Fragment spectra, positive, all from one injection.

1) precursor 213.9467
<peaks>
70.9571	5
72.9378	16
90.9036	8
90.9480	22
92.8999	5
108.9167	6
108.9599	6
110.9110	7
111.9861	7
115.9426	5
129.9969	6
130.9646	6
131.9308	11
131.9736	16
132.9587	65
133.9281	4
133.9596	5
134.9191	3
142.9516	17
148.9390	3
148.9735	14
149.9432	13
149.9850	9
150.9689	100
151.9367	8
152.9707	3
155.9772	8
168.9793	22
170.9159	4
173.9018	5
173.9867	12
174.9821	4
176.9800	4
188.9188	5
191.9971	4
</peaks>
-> Likely inorganic or metal-containing ion. (p = 0.80). Retention time: 579 s.

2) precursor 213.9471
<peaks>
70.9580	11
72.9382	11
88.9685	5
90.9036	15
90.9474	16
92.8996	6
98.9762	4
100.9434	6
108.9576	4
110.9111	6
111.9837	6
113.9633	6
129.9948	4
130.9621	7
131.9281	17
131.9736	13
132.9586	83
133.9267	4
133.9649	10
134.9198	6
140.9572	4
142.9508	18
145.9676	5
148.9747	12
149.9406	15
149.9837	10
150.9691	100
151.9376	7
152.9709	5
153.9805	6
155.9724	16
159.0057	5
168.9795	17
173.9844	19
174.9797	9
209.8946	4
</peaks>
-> Likely inorganic or metal-containing ion. (p = 0.80). Retention time: 580 s.

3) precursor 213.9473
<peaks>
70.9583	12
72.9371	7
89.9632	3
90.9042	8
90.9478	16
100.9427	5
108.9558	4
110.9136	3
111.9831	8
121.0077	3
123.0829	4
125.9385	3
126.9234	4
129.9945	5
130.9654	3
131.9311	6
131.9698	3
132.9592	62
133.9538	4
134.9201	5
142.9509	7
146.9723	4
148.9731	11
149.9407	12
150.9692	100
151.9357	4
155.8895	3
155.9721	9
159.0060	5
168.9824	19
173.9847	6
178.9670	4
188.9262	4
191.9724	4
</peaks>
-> Likely inorganic or metal-containing ion. (p = 0.80). Retention time: 584 s.

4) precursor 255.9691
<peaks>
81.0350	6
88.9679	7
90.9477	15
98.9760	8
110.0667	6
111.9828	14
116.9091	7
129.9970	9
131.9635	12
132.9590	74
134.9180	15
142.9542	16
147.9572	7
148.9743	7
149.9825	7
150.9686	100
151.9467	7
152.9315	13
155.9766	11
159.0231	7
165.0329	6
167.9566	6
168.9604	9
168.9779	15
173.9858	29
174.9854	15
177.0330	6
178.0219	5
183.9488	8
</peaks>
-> Likely inorganic or metal-containing ion. (p = 0.80). Retention time: 588 s.

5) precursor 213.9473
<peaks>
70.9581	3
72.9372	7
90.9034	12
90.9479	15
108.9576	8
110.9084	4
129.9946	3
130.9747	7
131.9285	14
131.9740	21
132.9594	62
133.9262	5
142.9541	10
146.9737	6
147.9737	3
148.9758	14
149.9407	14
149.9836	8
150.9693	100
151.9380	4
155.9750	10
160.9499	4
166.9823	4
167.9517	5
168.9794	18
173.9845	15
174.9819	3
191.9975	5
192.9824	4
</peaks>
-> Likely inorganic or metal-containing ion. (p = 0.80). Retention time: 577 s.

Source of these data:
MS platform: impact HD
Preparation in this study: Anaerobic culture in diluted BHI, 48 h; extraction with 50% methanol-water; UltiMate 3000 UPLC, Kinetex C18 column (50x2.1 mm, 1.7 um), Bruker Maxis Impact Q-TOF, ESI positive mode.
Sample: run type: pooled QC
Data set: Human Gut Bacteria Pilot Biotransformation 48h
